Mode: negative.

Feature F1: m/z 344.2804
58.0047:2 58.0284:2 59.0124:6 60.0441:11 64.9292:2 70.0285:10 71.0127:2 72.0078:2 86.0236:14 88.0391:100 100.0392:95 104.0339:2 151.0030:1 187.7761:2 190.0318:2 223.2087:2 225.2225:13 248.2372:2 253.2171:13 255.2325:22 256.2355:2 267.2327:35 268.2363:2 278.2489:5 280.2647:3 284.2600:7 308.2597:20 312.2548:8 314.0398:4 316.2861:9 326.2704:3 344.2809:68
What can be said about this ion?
Losses from the precursor: 2 H2O to 308.2597, C3H9NO2 to 253.2171. Collision energy 27.5.

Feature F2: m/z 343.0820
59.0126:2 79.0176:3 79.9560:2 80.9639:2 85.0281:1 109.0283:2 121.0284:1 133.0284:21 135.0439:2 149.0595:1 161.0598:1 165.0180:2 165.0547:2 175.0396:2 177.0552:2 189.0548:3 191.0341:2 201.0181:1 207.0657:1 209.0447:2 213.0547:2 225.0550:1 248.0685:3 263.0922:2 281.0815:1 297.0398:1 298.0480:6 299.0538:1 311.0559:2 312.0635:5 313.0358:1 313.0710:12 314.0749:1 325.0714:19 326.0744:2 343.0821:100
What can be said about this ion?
Composition C18H15O7-; not identified further. Collision energy 27.5.
Peaks: 175.0396 C10H7O3-; 177.0552 C10H9O3-; 191.0341 C10H7O4-; 207.0657 C11H11O4-; 209.0447 C10H9O5-; 225.0550 C14H9O3-; 248.0685 C13H12O5-•; 281.0815 C17H13O4- loss of CH2O3; 297.0398 C16H9O6- loss of C2H6O; 298.0480 C16H10O6-•; 311.0559 C17H11O6- loss of CH4O; 312.0635 C17H12O6-•; 313.0358 C16H9O7- loss of C2H6; 313.0710 C17H13O6- loss of CH2O; 325.0714 C18H13O6- loss of H2O; 343.0821 precursor

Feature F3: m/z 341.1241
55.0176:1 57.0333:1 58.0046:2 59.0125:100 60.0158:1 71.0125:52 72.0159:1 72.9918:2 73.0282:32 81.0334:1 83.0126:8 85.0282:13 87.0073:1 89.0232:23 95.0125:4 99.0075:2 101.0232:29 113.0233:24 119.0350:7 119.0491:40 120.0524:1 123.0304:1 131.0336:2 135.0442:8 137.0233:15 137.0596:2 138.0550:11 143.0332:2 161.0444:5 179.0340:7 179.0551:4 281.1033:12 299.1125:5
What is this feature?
Best ion formula, uncertain: C16H21O8-. The call may need more than this one scan. Collision energy 27.5.

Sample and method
Study organism: Cyperus rotundus
MS platform: Q Exactive
Dataset: Reference metabolome of Cyperus rotundus, several tissues, redundant spectra removed
